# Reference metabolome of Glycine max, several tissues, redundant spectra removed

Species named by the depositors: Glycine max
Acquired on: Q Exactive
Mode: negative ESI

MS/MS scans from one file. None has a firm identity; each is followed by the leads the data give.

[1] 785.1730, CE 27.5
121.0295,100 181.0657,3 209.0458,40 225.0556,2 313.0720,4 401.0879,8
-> Tentatively O=C(O)c1ccc(C(=O)OCCOC(=O)c2ccc(C(=O)OCCOC(=O)c3ccc(C(=O)OCCOC(=O)c4ccc(C(=O)OCCO)cc4)cc3)cc2)cc1 (C40H34O17, [M-H]-). (p = 0.67).
Possible structures for C40H34O17 [M-H]- (probability): O=C(O)c1ccc(C(=O)OCCOC(=O)c2ccc(C(=O)OCCOC(=O)c3ccc(C(=O)OCCOC(=O)c4ccc(C(=O)OCCO)cc4)cc3)cc2)cc1: 67% | not listed: 33%
Peak formulas, by exact mass: 401.0879 = C20H17O9- | 313.0720 = C17H13O6- | 209.0458 = C10H9O5- | 121.0295 = C7H5O2-

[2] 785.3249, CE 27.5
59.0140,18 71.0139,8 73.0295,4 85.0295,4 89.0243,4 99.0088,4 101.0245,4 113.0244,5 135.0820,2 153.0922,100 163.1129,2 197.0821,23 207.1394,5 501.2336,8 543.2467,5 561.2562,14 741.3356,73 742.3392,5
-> Neutral losses: CO2 to 741.3356. Small ions: 153.0922 C9H13O2-, 113.0244 C5H5O3-, 71.0139 C3H3O2-, 59.0140 C2H3O2-.

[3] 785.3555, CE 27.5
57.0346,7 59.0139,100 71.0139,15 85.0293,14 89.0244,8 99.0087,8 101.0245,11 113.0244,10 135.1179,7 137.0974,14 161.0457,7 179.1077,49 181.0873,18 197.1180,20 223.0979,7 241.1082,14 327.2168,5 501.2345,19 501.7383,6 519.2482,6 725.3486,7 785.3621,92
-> Tentative composition C38H57O17-. (p = 0.63).
Peak formulas, by exact mass: 785.3621 = C38H57O17- (precursor) | 501.2345 = C24H37O11- | 327.2168 = C18H31O5- | 241.1082 = C12H17O5- | 223.0979 = C12H15O4- | 197.1180 = C11H17O3- | 181.0873 = C10H13O3- | 179.1077 = C11H15O2- | 161.0457 = C6H9O5- | 137.0974 = C9H13O- | 135.1179 = C10H15- | 113.0244 = C5H5O3- | 101.0245 = C4H5O3- | 99.0087 = C4H3O3- | 89.0244 = C3H5O3- | 85.0293 = C4H5O2- | 71.0139 = C3H3O2- | 59.0139 = C2H3O2- | 57.0346 = C3H5O-
